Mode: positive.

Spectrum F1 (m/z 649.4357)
[191.1426,100] [C13H19O+] [135.0801,56] [C9H11O+] [149.0956,26] [C10H13O+] [326.1612,16] [107.0489,11] [C7H7O+] [593.3760,7] [C37H54O4P+ loss of C4H8] [537.3133,6] [C33H46O4P+] [121.0645,5] [C8H9O+] [285.2420,5] [264.2662,4] [443.2719,3] [415.2364,3] [471.3037,3] [123.1166,2] [106.9084,2] [184.0728,2] [387.2097,2]
Interpretation: Ion formula probably C41H62O4P+. Likely class: Benzene and substituted derivatives. Retention time: 55.0 min.

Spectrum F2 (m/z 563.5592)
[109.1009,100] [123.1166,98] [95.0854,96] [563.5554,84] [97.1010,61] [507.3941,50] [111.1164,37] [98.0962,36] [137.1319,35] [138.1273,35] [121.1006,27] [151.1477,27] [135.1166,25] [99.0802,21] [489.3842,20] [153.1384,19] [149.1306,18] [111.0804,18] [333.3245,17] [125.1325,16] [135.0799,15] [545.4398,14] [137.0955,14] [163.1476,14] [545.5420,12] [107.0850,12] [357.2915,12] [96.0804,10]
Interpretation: Fragments with one fitting formula: 163.1476 C12H19+, 153.1384 C9H17N2+, 151.1477 C11H19+, 138.1273 C9H16N+, 137.1319 C10H17+, 135.1166 C10H15+, 125.1325 C9H17+, 123.1166 C9H15+, 121.1006 C9H13+, 111.1164 C8H15+, 109.1009 C8H13+, 107.0850 C8H11+, 98.0962 C6H12N+, 97.1010 C7H13+, 96.0804 C6H10N+, 95.0854 C7H11+. Retention time: 55.1 min.

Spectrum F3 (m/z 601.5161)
[601.5169,100] [precursor] [95.0854,76] [C7H11+] [109.1009,38] [C8H13+] [121.1009,29] [C9H13+] [135.1164,25] [C10H15+] [97.1010,25] [C7H13+] [265.2519,19] [C18H33O+] [123.1165,17] [C9H15+] [149.1320,17] [C11H17+] [93.0697,16] [C7H9+] [107.0853,15] [C8H11+] [137.1320,14] [C10H17+] [111.1166,11] [C8H15+] [163.1477,9] [C12H19+] [263.2358,9] [C18H31O+] [113.0959,8] [C7H13O+] [245.2258,7] [C18H29+] [147.1164,7] [C11H15+] [151.1475,7] [C11H19+] [161.1319,7] [C12H17+] [119.0851,7] [C9H11+] [133.1008,6] [C10H13+] [247.2409,6] [C18H31+] [139.1113,6] [C9H15O+] [91.0541,5] [C7H7+] [105.0696,5] [C8H9+] [175.1475,4] [C13H19+] [177.1633,4] [C13H21+]
Interpretation: C39H69O4+; most likely C39H70O5 as [M+H-H2O]+. No structure assigned. Retention time: 55.1 min.

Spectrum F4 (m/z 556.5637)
[556.5652,100] [precursor] [426.4297,88] [C27H56NO2+] [398.3986,61] [C25H52NO2+] [440.4453,46] [C28H58NO2+] [296.3304,39] [C20H42N+] [380.4240,29] [C26H54N+] [538.5626,28] [454.4611,26] [C29H60NO2+] [268.2993,24] [C18H38N+] [496.5075,22] [C32H66NO2+ loss of C3H8O] [510.5235,21] [C33H68NO2+ loss of C2H6O] [352.3929,21] [C24H50N+] [468.4764,20] [C30H62NO2+ loss of C5H12O] [482.4915,20] [C31H64NO2+ loss of C4H10O] [412.4137,17] [C26H54NO2+] [300.2892,15] [C18H38NO2+] [299.3176,15] [282.2787,14] [C18H36NO+] [394.4397,13] [C27H56N+] [522.5595,13] [271.2866,13] [384.3829,11] [C24H50NO2+] [408.4546,9] [C28H58N+] [538.4927,8] [264.2679,8] [C18H34N+] [256.2629,8] [C16H34NO+] [145.1456,7] [318.3001,5] [C18H40NO3+]
Interpretation: C35H74NO3+; most likely C35H73NO3 as [M+H]+. No structure assigned. Retention time: 55.2 min.

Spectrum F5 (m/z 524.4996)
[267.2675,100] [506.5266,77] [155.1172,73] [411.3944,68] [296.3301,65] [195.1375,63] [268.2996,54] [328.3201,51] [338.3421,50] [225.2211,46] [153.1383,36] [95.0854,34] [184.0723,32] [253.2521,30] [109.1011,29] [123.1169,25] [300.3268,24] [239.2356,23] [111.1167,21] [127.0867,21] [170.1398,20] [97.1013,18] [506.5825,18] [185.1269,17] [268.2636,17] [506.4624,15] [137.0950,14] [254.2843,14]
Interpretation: Fragments with one fitting formula: 153.1383 C9H17N2+, 127.0867 C6H11N2O+, 123.1169 C9H15+, 111.1167 C8H15+, 109.1011 C8H13+, 97.1013 C7H13+, 95.0854 C7H11+. Retention time: 55.3 min.

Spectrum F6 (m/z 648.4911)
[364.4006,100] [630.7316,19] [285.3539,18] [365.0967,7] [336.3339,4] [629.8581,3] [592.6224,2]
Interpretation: Composition C35H71NO7P+; not identified further. A better scan would help confirm this. Retention time: 55.3 min.

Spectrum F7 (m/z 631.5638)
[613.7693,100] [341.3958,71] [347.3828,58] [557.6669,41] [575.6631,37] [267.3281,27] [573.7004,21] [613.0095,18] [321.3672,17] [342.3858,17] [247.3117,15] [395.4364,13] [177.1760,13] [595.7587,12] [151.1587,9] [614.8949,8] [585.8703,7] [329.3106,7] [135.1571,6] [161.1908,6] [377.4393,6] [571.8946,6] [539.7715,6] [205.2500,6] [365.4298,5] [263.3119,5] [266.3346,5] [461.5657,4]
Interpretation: Composition C41H75O4+; not identified further. A better scan would help confirm this. Retention time: 55.4 min.

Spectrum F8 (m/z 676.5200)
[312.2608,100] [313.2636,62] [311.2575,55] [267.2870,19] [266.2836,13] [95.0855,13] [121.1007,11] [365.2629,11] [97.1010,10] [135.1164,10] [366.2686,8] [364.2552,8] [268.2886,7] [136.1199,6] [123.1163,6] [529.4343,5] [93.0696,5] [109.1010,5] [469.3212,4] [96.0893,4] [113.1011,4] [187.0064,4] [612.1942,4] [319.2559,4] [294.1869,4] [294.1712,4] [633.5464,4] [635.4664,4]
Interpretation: Fragments with one fitting formula: 135.1164 C10H15+, 123.1163 C9H15+, 121.1007 C9H13+, 97.1010 C7H13+, 95.0855 C7H11+, 93.0696 C7H9+. Retention time: 55.7 min.

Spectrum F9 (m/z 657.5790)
[266.2837,100] [657.5796,72] [precursor] [267.2868,37] [95.0854,36] [C7H11+] [109.1010,25] [C8H13+] [93.0698,24] [C7H9+] [121.1010,18] [C9H13+] [107.0853,17] [C8H11+] [97.1011,15] [C7H13+] [123.1166,14] [C9H15+] [135.1165,12] [C10H15+] [205.1944,9] [C15H25+] [91.0541,8] [C7H7+] [105.0696,7] [C8H9+] [111.1168,6] [C8H15+] [137.1321,5] [C10H17+] [149.1322,5] [C11H17+] [296.3308,5] [133.1011,5] [C10H13+] [299.2730,4] [C22H35+] [119.0853,4] [C9H11+] [145.1008,4] [147.1168,3] [99.0803,3] [173.1322,3] [125.0958,3] [620.6372,3] [341.3046,2]
Interpretation: Ion formula probably C43H77O4+. A better scan would help confirm this. Retention time: 55.8 min.

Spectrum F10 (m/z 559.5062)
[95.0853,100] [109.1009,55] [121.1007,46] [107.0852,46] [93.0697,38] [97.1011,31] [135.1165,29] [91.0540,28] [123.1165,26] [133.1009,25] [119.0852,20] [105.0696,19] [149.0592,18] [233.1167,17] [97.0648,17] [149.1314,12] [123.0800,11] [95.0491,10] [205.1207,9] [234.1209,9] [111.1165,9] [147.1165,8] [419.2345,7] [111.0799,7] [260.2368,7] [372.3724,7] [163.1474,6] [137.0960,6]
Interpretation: Tentative formulas, best first: C37H67O3+ (97% of fragment height). The first would be C37H66O3 as [M+H]+. If C37H67O3+: peaks explained: 205.1207 C13H17O2+, 163.1474 C12H19+, 149.1314 C11H17+, 149.0592 C9H9O2+, 147.1165 C11H15+, 137.0960 C9H13O+, 135.1165 C10H15+, 133.1009 C10H13+, 123.1165 C9H15+, 123.0800 C8H11O+, 121.1007 C9H13+, 119.0852 C9H11+, 111.1165 C8H15+, 111.0799 C7H11O+, 109.1009 C8H13+, 107.0852 C8H11+, 105.0696 C8H9+, 97.1011 C7H13+, 97.0648 C6H9O+, 95.0853 C7H11+, 95.0491 C6H7O+, 93.0697 C7H9+, 91.0540 C7H7+. Retention time: 56.1 min.

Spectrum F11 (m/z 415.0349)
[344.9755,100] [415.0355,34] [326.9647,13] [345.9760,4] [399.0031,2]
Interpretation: Likely inorganic or metal-containing ion. Retention time: 56.2 min.

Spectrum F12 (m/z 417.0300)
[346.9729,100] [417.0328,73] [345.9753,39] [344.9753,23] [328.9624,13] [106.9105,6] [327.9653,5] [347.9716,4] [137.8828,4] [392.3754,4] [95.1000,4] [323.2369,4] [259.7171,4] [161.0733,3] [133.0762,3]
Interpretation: Likely inorganic or metal-containing ion. Retention time: 56.3 min.

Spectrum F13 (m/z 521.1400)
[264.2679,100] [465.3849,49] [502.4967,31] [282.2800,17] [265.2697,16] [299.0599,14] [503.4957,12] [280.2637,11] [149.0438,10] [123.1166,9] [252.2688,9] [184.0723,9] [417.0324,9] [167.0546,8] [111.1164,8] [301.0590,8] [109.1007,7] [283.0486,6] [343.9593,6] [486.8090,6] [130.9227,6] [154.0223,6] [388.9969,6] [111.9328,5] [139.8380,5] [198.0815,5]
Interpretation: Fragments with one fitting formula: 123.1166 C9H15+, 111.1164 C8H15+, 109.1007 C8H13+. Retention time: 56.3 min.

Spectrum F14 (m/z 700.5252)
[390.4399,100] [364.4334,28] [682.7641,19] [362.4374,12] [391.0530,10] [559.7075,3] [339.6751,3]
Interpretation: Ion formula probably C39H75NO7P+. Retention time: 56.4 min.

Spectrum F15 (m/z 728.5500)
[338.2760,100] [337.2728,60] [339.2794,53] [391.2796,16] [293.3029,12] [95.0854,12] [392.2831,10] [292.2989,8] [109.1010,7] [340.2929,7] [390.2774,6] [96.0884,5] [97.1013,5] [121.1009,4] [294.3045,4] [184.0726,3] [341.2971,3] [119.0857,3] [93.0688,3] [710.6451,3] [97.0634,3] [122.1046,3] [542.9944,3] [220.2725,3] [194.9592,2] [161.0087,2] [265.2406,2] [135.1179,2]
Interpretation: Fragments with one fitting formula: 109.1010 C8H13+, 95.0854 C7H11+. Retention time: 56.8 min.

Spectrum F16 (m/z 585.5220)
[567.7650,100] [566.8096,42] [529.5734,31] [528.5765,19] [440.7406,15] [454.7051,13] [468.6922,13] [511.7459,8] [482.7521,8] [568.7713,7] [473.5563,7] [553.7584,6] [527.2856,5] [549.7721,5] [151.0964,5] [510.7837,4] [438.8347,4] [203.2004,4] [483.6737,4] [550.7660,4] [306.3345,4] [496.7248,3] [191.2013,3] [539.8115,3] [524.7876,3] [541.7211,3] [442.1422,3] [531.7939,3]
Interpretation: Composition C39H69O3+; not identified further. This ion alone may not settle the call. Much of the strong signal is not assigned to this ion. Retention time: 56.9 min.

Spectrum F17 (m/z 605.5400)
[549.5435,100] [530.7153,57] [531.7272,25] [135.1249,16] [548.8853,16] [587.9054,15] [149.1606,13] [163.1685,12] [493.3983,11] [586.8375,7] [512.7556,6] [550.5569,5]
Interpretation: Ion formula probably C39H71O4+. The selected precursor is its M+2 isotope peak. Retention time: 57.1 min.

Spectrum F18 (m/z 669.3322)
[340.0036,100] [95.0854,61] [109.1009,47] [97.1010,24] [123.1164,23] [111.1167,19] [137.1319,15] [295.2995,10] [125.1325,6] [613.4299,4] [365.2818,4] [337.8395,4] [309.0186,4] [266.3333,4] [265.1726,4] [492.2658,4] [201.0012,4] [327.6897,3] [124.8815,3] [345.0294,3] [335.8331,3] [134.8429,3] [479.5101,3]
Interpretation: Fragments with one fitting formula: 137.1319 C10H17+, 125.1325 C9H17+, 123.1164 C9H15+, 111.1167 C8H15+, 109.1009 C8H13+, 97.1010 C7H13+, 95.0854 C7H11+. Retention time: 57.2 min.

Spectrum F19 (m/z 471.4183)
[201.1270,100] [C14H17O+] [471.4191,63] [precursor] [173.0958,33] [C12H13O+] [219.1376,6] [C14H19O2+] [177.0907,4] [C11H13O2+] [149.0594,4] [415.2387,2]
Interpretation: Ion formula probably C32H55O2+. Retention time: 57.3 min.

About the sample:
Species: Homo sapiens
Instrument: LTQ Orbitrap Velos
Run details: treatment: icMERS-CoV infection; time: 48 h; method: lipidomics LC-MS/MS positive mode, HSS T3 column, LTQ Orbitrap Velos; material: primary human airway epithelial cells
Data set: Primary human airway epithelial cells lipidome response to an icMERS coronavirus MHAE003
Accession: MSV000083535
